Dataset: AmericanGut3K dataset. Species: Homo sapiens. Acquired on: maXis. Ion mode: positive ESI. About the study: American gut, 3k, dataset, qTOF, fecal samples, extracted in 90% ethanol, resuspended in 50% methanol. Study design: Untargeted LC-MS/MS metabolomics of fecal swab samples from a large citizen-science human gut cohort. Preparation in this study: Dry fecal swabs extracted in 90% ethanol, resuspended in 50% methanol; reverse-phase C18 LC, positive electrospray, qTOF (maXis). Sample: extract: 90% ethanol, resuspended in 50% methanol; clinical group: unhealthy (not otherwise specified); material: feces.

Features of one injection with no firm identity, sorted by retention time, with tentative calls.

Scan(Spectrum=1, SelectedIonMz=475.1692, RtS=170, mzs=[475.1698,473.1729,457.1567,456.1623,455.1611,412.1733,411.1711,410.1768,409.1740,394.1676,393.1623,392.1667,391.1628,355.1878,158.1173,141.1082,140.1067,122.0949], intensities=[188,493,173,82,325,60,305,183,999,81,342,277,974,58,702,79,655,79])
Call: Neutral losses: H2O to 457.1567, HF to 455.1611.

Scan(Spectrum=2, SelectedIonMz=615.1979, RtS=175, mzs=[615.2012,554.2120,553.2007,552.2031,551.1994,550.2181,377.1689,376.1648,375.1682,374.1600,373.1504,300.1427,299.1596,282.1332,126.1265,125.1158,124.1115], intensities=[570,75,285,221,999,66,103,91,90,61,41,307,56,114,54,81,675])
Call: Fragments with one fitting formula: 126.1265 C8H16N+, 124.1115 C8H14N+.

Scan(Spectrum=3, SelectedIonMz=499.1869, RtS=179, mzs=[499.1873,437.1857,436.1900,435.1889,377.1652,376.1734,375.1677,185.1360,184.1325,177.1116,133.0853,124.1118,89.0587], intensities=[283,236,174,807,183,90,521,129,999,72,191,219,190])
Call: Fragments with one fitting formula: 124.1118 C8H14N+, 89.0587 C4H9O2+.
